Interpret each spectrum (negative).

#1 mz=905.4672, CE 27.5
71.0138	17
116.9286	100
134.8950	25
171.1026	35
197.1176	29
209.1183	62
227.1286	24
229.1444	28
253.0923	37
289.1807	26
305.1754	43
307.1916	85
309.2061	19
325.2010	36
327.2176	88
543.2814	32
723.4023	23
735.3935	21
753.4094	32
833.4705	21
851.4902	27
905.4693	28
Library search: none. No confident formula. Low-mass fragments fit 71.0138 C3H3O2-.

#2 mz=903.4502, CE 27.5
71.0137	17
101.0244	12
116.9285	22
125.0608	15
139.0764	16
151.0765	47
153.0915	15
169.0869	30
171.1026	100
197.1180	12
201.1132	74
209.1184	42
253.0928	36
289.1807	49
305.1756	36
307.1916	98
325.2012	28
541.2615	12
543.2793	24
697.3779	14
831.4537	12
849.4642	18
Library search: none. No confident formula. Low-mass fragments fit 125.0608 C7H9O2-, 101.0244 C4H5O3-, 71.0137 C3H3O2-.

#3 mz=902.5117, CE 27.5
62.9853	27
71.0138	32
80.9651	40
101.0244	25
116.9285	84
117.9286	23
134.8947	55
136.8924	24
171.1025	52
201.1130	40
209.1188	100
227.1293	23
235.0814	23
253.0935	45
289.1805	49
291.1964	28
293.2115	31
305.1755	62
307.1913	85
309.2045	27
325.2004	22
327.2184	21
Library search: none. No confident formula. Low-mass fragments fit 101.0244 C4H5O3-, 71.0138 C3H3O2-.

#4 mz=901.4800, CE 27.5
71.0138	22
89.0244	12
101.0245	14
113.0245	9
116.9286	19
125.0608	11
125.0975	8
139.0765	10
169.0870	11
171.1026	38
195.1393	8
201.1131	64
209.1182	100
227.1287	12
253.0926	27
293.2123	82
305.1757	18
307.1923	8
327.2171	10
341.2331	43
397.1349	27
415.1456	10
Tentative composition C45H73O18-.
Annotated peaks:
m/z 71.0138 C3H3O2-
m/z 89.0244 C3H5O3-
m/z 101.0245 C4H5O3-
m/z 113.0245 C5H5O3-
m/z 125.0608 C7H9O2-
m/z 125.0975 C8H13O-
m/z 139.0765 C8H11O2-
m/z 169.0870 C9H13O3-
m/z 171.1026 C9H15O3-
m/z 195.1393 C12H19O2-
m/z 201.1131 C10H17O4-
m/z 209.1182 C12H17O3-
m/z 227.1287 C12H19O4-
m/z 253.0926 C9H17O8-
m/z 293.2123 C18H29O3-
m/z 305.1757 C18H25O4-
m/z 307.1923 C18H27O4-
m/z 341.2331 C19H33O5-
m/z 397.1349 C15H25O12-
m/z 415.1456 C15H27O13-

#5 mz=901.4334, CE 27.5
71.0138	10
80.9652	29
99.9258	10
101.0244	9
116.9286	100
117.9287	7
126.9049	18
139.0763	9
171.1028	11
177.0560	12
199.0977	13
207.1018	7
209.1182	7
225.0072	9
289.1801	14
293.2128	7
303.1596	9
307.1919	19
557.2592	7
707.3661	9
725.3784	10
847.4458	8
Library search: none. No confident formula. Low-mass fragments fit 171.1028 C9H15O3-, 101.0244 C4H5O3-, 71.0138 C3H3O2-.

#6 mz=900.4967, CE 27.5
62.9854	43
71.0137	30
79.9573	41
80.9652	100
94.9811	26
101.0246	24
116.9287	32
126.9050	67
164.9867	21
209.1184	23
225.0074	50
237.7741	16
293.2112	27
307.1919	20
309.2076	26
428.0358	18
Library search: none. No confident formula. Low-mass fragments fit 101.0246 C4H5O3-, 71.0137 C3H3O2-.

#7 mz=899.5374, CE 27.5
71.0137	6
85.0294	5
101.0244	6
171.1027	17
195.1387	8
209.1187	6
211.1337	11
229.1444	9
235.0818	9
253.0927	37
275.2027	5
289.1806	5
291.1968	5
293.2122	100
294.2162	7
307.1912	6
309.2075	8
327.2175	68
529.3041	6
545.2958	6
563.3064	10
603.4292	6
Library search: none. No confident formula. Low-mass fragments fit 171.1027 C9H15O3-, 101.0244 C4H5O3-, 85.0294 C4H5O2-, 71.0137 C3H3O2-.

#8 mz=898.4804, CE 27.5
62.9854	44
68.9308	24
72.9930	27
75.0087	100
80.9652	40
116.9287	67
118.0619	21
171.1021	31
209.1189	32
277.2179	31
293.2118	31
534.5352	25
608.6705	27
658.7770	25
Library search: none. No confident formula. Low-mass fragments fit 75.0087 C2H3O3-, 72.9930 C2HO3-.

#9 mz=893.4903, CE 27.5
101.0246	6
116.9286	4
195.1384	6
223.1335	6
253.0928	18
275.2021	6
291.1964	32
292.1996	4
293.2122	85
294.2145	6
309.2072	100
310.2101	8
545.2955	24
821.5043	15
Tentative composition C47H73O16-.
Annotated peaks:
m/z 101.0246 C4H5O3-
m/z 253.0928 C9H17O8-
m/z 275.2021 C18H27O2-
m/z 291.1964 C18H27O3-
m/z 293.2122 C18H29O3-
m/z 309.2072 C18H29O4-

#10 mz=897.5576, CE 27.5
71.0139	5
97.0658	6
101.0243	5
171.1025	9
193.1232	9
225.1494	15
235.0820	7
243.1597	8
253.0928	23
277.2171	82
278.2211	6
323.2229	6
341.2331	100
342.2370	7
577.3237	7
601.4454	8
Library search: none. No confident formula. Low-mass fragments fit 101.0243 C4H5O3-, 97.0658 C6H9O-.

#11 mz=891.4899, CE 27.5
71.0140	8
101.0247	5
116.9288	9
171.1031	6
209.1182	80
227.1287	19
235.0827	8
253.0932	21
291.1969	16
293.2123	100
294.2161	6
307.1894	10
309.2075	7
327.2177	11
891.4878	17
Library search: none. No confident formula. Low-mass fragments fit 171.1031 C9H15O3-, 71.0140 C3H3O2-.

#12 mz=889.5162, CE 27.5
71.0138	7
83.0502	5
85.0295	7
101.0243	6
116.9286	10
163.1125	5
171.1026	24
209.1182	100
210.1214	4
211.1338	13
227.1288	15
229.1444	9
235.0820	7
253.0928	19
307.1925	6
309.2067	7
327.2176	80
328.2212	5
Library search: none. No confident formula. Low-mass fragments fit 171.1026 C9H15O3-, 101.0243 C4H5O3-, 85.0295 C4H5O2-, 83.0502 C5H7O-, 71.0138 C3H3O2-.

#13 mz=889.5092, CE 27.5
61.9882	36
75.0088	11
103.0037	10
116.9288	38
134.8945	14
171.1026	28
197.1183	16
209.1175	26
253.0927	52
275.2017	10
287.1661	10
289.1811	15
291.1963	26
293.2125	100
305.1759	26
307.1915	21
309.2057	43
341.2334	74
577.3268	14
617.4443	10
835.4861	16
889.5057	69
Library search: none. No confident formula. Low-mass fragments fit 171.1026 C9H15O3-, 103.0037 C3H3O4-, 75.0088 C2H3O3-.

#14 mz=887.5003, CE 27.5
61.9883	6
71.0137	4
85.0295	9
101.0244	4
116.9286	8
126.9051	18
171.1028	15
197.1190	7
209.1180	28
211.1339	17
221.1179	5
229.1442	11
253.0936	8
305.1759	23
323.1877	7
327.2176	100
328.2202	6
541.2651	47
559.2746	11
Tentative composition C45H75O17-.
Annotated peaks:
m/z 71.0137 C3H3O2-
m/z 85.0295 C4H5O2-
m/z 101.0244 C4H5O3-
m/z 171.1028 C9H15O3-
m/z 197.1190 C11H17O3-
m/z 209.1180 C12H17O3-
m/z 211.1339 C12H19O3-
m/z 229.1442 C12H21O4-
m/z 253.0936 C9H17O8-
m/z 305.1759 C18H25O4-
m/z 323.1877 C18H27O5-
m/z 327.2176 C18H31O5-
m/z 541.2651 C27H41O11-

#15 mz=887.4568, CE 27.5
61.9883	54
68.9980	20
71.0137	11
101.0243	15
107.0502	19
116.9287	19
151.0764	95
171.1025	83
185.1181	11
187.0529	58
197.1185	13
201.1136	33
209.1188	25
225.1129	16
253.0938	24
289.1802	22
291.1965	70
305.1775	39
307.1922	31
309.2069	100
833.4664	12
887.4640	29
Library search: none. No confident formula. Low-mass fragments fit 107.0502 C7H7O-, 101.0243 C4H5O3-, 71.0137 C3H3O2-.

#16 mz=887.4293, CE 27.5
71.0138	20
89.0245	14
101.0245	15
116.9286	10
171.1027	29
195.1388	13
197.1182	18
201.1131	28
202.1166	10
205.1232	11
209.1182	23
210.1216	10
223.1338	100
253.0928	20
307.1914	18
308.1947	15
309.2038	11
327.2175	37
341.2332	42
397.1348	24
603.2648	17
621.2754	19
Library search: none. No confident formula. Low-mass fragments fit 171.1027 C9H15O3-, 101.0245 C4H5O3-, 89.0245 C3H5O3-, 71.0138 C3H3O2-.

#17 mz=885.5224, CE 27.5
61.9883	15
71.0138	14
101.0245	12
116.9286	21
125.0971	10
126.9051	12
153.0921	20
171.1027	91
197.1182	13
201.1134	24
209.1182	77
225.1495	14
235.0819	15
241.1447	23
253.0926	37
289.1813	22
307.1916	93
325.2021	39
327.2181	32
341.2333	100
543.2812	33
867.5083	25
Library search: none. No confident formula. Low-mass fragments fit 171.1027 C9H15O3-, 125.0971 C8H13O-, 101.0245 C4H5O3-, 71.0138 C3H3O2-.

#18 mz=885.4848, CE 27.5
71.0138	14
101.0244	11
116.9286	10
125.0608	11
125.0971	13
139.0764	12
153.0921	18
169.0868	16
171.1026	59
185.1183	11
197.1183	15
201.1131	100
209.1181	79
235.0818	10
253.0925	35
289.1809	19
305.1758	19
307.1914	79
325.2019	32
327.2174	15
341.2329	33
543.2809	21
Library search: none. No confident formula. Low-mass fragments fit 171.1026 C9H15O3-, 125.0971 C8H13O-, 125.0608 C7H9O2-, 101.0244 C4H5O3-, 71.0138 C3H3O2-.

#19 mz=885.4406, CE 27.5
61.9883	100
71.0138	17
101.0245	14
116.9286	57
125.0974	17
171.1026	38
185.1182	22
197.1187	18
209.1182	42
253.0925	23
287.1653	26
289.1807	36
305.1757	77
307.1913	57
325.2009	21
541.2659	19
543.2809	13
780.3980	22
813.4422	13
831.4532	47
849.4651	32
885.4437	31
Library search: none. No confident formula. Neutral losses: HCl to 849.4651. Low-mass fragments fit 125.0974 C8H13O-, 101.0245 C4H5O3-, 71.0138 C3H3O2-.

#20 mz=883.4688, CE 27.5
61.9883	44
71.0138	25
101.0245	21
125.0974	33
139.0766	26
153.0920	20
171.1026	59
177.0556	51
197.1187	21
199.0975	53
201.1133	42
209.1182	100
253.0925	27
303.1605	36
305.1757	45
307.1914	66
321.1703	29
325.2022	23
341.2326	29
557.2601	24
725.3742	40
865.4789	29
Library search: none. No confident formula. Low-mass fragments fit 171.1026 C9H15O3-, 125.0974 C8H13O-, 101.0245 C4H5O3-, 71.0138 C3H3O2-.

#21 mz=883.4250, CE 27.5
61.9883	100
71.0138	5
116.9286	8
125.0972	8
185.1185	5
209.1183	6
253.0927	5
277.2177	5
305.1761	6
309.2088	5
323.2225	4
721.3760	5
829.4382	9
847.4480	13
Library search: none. No confident formula. Neutral losses: HCl to 847.4480. Low-mass fragments fit 125.0972 C8H13O-.

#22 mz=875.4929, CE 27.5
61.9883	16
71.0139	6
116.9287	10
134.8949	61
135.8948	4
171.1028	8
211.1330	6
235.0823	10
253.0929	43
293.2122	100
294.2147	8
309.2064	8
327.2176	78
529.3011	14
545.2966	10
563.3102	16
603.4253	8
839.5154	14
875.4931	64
Tentative composition C45H76ClO14-.
Annotated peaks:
m/z 71.0139 C3H3O2-
m/z 171.1028 C9H15O3-
m/z 235.0823 C9H15O7-
m/z 253.0929 C9H17O8-
m/z 293.2122 C18H29O3-
m/z 327.2176 C18H31O5-
m/z 545.2966 C27H45O11-
m/z 563.3102 C27H47O12-
m/z 839.5154 C45H75O14- (loss of HCl)
m/z 875.4931 C45H76ClO14- (precursor)

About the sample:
Organism listed for the study: Begonia cucullata
Mass spectrometer: Q Exactive
Study: Reference metabolome of Begonia cucullata, several tissues, redundant spectra removed
